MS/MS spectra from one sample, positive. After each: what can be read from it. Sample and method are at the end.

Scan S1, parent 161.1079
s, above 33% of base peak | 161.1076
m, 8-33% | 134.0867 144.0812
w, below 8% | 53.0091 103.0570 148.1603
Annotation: Tentative composition C10H13N2+. A better scan would help confirm this. CE 20.

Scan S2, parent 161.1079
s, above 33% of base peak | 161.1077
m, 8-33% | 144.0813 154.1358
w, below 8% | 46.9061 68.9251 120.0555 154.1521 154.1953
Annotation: Likely formula C10H12N2 ([M+H]+, ion C10H13N2+). CE 20.

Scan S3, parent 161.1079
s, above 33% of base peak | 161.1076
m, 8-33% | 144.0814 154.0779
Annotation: Likely formula C10H12N2 ([M+H]+, ion C10H13N2+). A better scan would help confirm this. CE 20.
Structure candidates for C10H12N2 [M+H]+, most likely first: Tryptamine, NCCc1c[nH]c2ccccc12 (0.12); Anatabine, C1=CCC(c2cccnc2)NC1 (0.07); (2-methyl-3H-indol-5-yl)methanamine, CC1=Nc2ccc(CN)cc2C1 (0.04); 2H-quinolizin-1-ylmethanamine, NCC1=C2C=CC=CN2C=CC1 (0.03); something else (0.74)
Assigned peaks: 144.0814 = C10H10N+ (loss of NH3); 161.1076 = precursor

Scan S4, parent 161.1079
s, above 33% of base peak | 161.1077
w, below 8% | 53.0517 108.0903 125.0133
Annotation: Tentative composition C10H13N2+. A better scan would help confirm this. CE 20.

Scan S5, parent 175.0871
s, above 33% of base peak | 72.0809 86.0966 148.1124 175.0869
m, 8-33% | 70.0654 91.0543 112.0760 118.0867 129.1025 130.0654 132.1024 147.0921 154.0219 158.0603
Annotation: Composition C10H11N2O+; not identified further. A better scan would help confirm this. CE 30.

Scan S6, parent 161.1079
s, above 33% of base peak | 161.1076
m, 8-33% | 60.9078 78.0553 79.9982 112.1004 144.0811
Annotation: Tentative composition C10H13N2+. A better scan would help confirm this. CE 20.

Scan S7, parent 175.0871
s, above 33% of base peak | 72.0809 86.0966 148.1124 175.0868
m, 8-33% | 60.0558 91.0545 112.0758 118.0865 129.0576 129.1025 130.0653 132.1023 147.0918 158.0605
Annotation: Composition C10H11N2O+; not identified further. A better scan would help confirm this. CE 30.

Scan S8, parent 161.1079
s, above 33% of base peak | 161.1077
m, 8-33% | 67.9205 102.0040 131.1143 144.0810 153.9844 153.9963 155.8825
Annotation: Tentative composition C10H13N2+. A better scan would help confirm this. CE 20.

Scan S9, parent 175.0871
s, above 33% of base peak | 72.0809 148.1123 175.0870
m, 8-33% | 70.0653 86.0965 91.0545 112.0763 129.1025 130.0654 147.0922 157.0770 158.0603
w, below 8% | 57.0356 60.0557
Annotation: Losses from the precursor: NH3 to 158.0603, CO to 147.0922, CH3NO to 130.0654. Fragments with one fitting formula: 147.0922 C9H11N2+, 130.0654 C9H8N+, 91.0545 C7H7+. Often a marker: 130.0654 (indole methylene), 91.0545 (benzyl or tropylium); isomers are possible. CE 30.

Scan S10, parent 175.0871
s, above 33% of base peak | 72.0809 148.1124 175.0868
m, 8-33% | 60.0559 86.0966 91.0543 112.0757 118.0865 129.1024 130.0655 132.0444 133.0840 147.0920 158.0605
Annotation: Composition C10H11N2O+; not identified further. A better scan would help confirm this. CE 30.

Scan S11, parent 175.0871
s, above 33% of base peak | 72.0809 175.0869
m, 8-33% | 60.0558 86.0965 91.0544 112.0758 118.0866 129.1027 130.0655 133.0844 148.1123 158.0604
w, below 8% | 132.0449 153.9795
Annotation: Tentative composition C10H11N2O+. CE 30.

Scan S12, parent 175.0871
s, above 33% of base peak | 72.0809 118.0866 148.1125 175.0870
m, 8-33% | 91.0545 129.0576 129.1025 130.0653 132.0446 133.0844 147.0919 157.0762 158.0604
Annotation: Tentative composition C10H11N2O+. CE 30.

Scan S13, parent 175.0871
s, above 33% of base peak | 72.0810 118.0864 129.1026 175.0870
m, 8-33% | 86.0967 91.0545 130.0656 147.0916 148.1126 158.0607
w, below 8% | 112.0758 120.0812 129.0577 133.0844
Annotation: Tentative composition C10H11N2O+. CE 30.

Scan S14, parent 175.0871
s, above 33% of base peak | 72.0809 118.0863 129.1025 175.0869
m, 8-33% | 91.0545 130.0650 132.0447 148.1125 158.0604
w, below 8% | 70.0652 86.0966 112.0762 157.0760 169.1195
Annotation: Tentative composition C10H11N2O+. CE 30.

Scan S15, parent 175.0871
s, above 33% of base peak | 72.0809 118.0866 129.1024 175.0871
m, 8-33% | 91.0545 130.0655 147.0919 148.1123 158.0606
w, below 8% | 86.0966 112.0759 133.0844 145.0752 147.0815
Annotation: Tentative composition C10H11N2O+. CE 30.

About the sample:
Species: Bacteroides uniformis
Acquired on: Thermo Orbitrap Exploris 480
Material: culture supernatant
Medium: tryptic soy broth
Strain: strain F6
Sample: chromatography: Reversed phase; CORTECS UPLC T3 (50 x 2.1mm, 1.6um); sample source: Human gut bacteria; condition: Control
Project: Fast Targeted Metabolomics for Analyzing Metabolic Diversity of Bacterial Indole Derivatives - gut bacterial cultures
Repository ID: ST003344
